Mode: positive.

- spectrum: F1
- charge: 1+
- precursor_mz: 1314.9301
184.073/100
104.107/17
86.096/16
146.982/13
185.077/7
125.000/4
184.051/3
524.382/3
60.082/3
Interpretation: Low-mass fragments fit 104.107 C5H14NO+, 86.096 C5H12N+. It comes off at 322 s.

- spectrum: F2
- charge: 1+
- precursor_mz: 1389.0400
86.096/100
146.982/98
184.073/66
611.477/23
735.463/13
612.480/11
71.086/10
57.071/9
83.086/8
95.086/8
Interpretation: Low-mass fragments fit 95.086 C7H11+, 86.096 C5H12N+, 83.086 C6H11+, 71.086 C5H11+, 57.071 C4H9+. It comes off at 350 s.

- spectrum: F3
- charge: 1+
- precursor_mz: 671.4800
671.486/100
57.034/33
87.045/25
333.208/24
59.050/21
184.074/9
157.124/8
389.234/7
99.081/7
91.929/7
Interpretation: Low-mass fragments fit 99.081 C6H11O+, 87.045 C4H7O2+, 59.050 C3H7O+, 57.034 C3H5O+. It comes off at 370 s.

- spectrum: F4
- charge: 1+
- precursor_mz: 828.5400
184.073/100 (C5H15NO4P+)
86.096/24 (C5H12N+)
146.982/20
125.000/5 (C2H6O4P+)
185.077/5
184.051/3
104.108/2
60.082/2
Interpretation: Likely the lipid PC 36:5;O3 (C44H78NO11P, [M+H]+). Confidence 0.78. It comes off at 375 s.

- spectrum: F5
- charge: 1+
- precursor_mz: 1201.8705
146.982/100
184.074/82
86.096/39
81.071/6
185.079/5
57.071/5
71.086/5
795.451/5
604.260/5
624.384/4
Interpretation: Low-mass fragments fit 86.096 C5H12N+, 81.071 C6H9+, 57.071 C4H9+. It comes off at 387 s.

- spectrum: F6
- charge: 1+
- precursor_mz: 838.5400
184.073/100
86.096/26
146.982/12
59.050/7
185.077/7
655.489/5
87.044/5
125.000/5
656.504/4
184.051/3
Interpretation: Low-mass fragments fit 87.044 C4H7O2+, 86.096 C5H12N+, 59.050 C3H7O+. It comes off at 388 s.

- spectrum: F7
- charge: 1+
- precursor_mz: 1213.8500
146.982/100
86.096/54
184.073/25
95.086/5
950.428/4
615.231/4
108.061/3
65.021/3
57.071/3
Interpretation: Low-mass fragments fit 95.086 C7H11+, 86.096 C5H12N+. It comes off at 401 s.

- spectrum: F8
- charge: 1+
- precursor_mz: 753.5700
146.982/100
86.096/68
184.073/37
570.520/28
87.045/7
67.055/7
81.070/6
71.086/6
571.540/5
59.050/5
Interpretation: Low-mass fragments fit 87.045 C4H7O2+, 86.096 C5H12N+, 81.070 C6H9+, 71.086 C5H11+, 67.055 C5H7+, 59.050 C3H7O+. It comes off at 421 s.

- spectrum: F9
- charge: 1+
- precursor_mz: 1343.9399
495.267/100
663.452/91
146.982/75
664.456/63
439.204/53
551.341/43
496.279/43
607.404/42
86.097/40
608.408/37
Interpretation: Low-mass fragments fit 86.097 C5H12N+. It comes off at 437 s.

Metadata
Sample origin: Homo sapiens
MS platform: Q Exactive
Preparation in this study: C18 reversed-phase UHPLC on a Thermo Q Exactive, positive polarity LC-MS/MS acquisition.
Method: C18 RP-UHPLC, positive mode, Q Exactive
Material: blood plasma
Data set: ONR HumanStudy
Repository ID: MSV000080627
